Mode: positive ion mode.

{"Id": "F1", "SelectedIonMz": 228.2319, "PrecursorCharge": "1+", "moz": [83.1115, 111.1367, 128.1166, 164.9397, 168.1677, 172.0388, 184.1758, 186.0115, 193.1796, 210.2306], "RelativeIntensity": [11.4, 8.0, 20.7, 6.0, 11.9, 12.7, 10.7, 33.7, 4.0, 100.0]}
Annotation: Best ion formula, uncertain: C14H30NO+. A better scan would help confirm this. Much of the strong signal is not assigned to this ion. Retention 39.6 min.

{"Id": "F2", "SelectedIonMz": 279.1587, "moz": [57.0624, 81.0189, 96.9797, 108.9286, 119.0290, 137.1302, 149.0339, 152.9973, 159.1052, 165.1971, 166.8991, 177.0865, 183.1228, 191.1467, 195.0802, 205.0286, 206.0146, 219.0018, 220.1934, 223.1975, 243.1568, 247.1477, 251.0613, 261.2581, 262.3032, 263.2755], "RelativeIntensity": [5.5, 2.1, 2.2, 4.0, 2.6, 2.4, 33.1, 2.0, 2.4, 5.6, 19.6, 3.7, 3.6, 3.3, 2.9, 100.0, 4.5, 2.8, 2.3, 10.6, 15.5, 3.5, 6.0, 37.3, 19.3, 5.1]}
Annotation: Composition C16H23O4+; not identified further. A better scan would help confirm this. Much of the strong signal is not assigned to this ion. Retention 40.0 min.

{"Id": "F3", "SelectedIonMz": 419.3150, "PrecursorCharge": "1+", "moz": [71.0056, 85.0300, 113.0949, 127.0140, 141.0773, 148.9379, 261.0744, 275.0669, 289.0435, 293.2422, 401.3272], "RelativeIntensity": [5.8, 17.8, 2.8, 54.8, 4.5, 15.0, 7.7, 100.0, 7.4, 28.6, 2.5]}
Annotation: Best ion formula, uncertain: C26H43O4+. A better scan would help confirm this. Much of the strong signal is not assigned to this ion. Retention 39.6 min.

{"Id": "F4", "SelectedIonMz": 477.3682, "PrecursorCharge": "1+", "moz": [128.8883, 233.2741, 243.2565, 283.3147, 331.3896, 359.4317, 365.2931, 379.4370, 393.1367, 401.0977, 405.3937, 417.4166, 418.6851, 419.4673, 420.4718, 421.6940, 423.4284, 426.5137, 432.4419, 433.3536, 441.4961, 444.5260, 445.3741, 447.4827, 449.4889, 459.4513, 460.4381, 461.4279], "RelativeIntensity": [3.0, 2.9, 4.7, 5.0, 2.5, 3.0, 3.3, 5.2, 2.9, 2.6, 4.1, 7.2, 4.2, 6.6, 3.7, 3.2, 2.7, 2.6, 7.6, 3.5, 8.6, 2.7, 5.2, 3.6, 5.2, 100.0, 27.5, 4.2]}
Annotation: Best ion formula, uncertain: C28H49N2O4+. A better scan would help confirm this. Much of the strong signal is not assigned to this ion. Retention 39.9 min.

{"Id": "F5", "SelectedIonMz": 268.2632, "moz": [95.0853, 97.0643, 97.1008, 100.0756, 109.1006, 111.0801, 111.1167, 114.0912, 121.1010, 123.1170, 128.1069, 128.9534, 135.1168, 136.0617, 139.1114, 142.1226, 149.1323, 151.1477, 156.1386, 163.1482, 177.1643, 184.1684, 212.2016, 227.9252, 233.2261, 237.9206, 251.2368, 268.2631], "RelativeIntensity": [2.6, 1.4, 4.0, 2.1, 2.1, 1.8, 2.8, 4.1, 2.8, 2.1, 3.6, 3.3, 3.6, 5.3, 1.8, 2.4, 3.0, 1.5, 2.2, 2.9, 1.7, 1.4, 1.3, 6.7, 17.8, 2.9, 17.7, 100.0], "annotation": ["C7H11+", "C6H9O+", "C7H13+", "C5H10NO+", "C8H13+", "C7H11O+", "C8H15+", "C6H12NO+", "C9H13+", "C9H15+", "C7H14NO+", "", "C10H15+", "", "C9H15O+", "C8H16NO+", "", "C11H19+", "C9H18NO+", "", "", "", "C13H26NO+", "", "C17H29+", "", "C17H31O+", "C17H34NO+ (precursor)"]}
Annotation: A weak lead: FA 17:1 amide, C17H33NO, [M+H]+. Retention 39.7 min.

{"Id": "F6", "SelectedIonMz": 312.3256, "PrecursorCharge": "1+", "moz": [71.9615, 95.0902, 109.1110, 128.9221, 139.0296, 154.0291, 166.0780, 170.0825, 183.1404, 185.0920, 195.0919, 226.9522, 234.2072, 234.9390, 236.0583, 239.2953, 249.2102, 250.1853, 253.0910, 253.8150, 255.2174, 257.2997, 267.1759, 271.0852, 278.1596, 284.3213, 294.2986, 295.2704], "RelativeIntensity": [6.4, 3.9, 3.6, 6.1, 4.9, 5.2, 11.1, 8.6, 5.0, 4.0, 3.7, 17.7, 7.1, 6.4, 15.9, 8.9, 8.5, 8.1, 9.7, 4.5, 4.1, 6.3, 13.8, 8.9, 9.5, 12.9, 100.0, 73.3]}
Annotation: Best ion formula, uncertain: C20H42NO+. A better scan would help confirm this. Retention 39.6 min.

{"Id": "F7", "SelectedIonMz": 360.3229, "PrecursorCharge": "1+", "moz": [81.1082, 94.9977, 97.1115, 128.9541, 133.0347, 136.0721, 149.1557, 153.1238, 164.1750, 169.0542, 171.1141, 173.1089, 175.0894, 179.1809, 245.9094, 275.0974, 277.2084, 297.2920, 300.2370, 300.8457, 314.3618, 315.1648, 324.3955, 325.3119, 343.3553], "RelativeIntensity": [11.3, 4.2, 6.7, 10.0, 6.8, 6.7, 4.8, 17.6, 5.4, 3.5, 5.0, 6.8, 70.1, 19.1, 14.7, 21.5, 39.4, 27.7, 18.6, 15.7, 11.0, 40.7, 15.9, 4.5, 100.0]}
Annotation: Composition C22H43NNaO+; not identified further. This ion alone may not settle the call. Much of the strong signal is not assigned to this ion. Retention 39.5 min.

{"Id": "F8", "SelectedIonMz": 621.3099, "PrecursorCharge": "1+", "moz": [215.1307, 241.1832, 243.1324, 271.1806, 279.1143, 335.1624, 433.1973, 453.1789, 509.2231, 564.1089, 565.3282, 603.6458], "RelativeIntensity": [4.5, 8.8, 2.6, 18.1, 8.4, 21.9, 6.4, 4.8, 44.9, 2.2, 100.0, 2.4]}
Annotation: Composition C33H51O7P2+; not identified further. A better scan would help confirm this. Retention 39.7 min.

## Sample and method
Species: Homo sapiens
Acquired on: LTQ Orbitrap Velos
Sample: method: lipidomics, positive mode; material: Calu-3 2B4 cells; time: 3 hours; treatment: icMERS-CoV infection
Dataset: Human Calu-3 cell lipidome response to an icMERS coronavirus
